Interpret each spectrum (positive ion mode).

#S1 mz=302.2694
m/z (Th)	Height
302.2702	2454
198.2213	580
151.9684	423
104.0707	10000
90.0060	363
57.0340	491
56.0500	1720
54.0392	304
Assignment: Tentative composition C17H36NO3+. Eluted at 5.4 min.
Structure candidates for C17H35NO3 [M+H]+, most likely first: 9% [2-dodecyl-4-(hydroxymethyl)-1,3-oxazolidin-4-yl]methanol, CCCCCCCCCCCCC1NC(CO)(CO)CO1; 3% CCCCOCCCNCC(O)COC1CCCCC1C; 3% CCC(CC)C(O)CNCC(O)COC1CCCCC1C; 85% other
Annotated peaks: 56.0500 C3H6N+; 57.0340 C3H5O+; 104.0707 C4H10NO2+ loss of C13H26O; 198.2213 C13H28N+ loss of C4H8O3; 302.2702 C17H36NO3+ precursor

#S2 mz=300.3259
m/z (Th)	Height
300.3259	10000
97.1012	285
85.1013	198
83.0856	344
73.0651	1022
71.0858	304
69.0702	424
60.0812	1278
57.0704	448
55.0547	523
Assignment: C19H42NO+; most likely C19H42NO as [M]+. No structure assigned. Eluted at 5.9 min.
Annotated peaks: 55.0547 C4H7+; 57.0704 C4H9+; 60.0812 C3H10N+; 69.0702 C5H9+; 71.0858 C5H11+; 73.0651 C4H9O+; 83.0856 C6H11+; 85.1013 C6H13+; 97.1012 C7H13+; 300.3259 C19H42NO+ precursor

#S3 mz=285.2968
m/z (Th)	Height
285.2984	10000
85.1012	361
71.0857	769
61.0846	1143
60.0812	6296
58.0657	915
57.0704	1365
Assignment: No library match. No formula scored well. By mass alone: 85.1012 C6H13+, 71.0857 C5H11+, 60.0812 C3H10N+, 58.0657 C3H8N+, 57.0704 C4H9+. Eluted at 5.8 min.

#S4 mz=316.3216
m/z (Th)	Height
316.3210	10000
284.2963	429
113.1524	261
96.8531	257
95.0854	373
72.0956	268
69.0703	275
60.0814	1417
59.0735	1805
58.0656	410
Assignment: Tentative composition C19H42NO2+. Eluted at 5.2 min.
Annotated peaks: 58.0656 C3H8N+; 60.0814 C3H10N+; 69.0703 C5H9+; 95.0854 C7H11+; 316.3210 C19H42NO2+ precursor

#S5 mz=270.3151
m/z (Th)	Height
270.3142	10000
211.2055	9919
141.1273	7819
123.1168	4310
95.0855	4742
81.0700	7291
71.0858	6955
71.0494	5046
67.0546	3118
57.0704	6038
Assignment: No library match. No formula scored well. By mass alone: 71.0858 C5H11+, 67.0546 C5H7+, 57.0704 C4H9+. Eluted at 5.0 min.

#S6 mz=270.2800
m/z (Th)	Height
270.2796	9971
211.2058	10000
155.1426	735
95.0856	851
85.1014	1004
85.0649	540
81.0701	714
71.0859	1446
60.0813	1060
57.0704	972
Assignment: [M]+ of C17H36NO; best candidate, uncertain: trimethyl(5-oxotetradecyl)azanium, CCCCCCCCCC(=O)CCCC[N+](C)(C)C. Eluted at 5.4 min.
Structure candidates for C17H36NO [M]+, most likely first: 55% trimethyl(5-oxotetradecyl)azanium, CCCCCCCCCC(=O)CCCC[N+](C)(C)C; 45% other
Annotated peaks: 57.0704 C4H9+; 60.0813 C3H10N+; 71.0859 C5H11+ loss of C12H25NO; 81.0701 C6H9+ loss of C11H27NO; 85.0649 C5H9O+ loss of C12H27N; 85.1014 C6H13+ loss of C11H23NO; 95.0856 C7H11+ loss of C10H25NO; 155.1426 C10H19O+ loss of C7H17N; 211.2058 C14H27O+ loss of C3H9N; 270.2796 C17H36NO+ precursor

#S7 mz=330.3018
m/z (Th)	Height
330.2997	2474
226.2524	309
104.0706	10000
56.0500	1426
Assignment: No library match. No formula scored well. By mass alone: 104.0706 C4H10NO2+, 56.0500 C3H6N+. Eluted at 5.8 min.

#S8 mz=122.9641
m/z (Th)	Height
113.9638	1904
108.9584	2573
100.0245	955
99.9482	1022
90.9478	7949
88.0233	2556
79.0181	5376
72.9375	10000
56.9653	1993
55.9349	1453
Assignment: Reads as inorganic or metal-containing ion. Eluted at 5.5 min.

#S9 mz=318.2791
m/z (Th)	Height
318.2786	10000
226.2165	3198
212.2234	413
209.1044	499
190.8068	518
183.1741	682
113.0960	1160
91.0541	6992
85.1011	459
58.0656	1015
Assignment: C21H36NO+; most likely C21H36NO as [M]+. No structure assigned. Eluted at 5.0 min.
Structure candidates for C21H36NO [M]+, most likely first: 18% CCCCCCC(=O)CCCCC[N+](C)(C)Cc1ccccc1 (in silico); 82% other
Annotated peaks: 58.0656 C3H8N+; 85.1011 C6H13+; 91.0541 C7H7+; 113.0960 C7H13O+; 183.1741 C12H23O+ loss of C9H13N; 226.2165 C14H28NO+ loss of C7H8; 318.2786 C21H36NO+ precursor

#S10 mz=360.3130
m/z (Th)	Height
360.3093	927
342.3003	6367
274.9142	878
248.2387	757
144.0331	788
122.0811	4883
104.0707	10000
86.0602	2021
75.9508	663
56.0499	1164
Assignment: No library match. No formula scored well. By mass alone: 122.0811 C4H12NO3+, 104.0707 C4H10NO2+, 86.0602 C4H8NO+, 56.0499 C3H6N+. Eluted at 7.1 min.

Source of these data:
Source given for the study: environmental samples
Instrument: Q Exactive
Sample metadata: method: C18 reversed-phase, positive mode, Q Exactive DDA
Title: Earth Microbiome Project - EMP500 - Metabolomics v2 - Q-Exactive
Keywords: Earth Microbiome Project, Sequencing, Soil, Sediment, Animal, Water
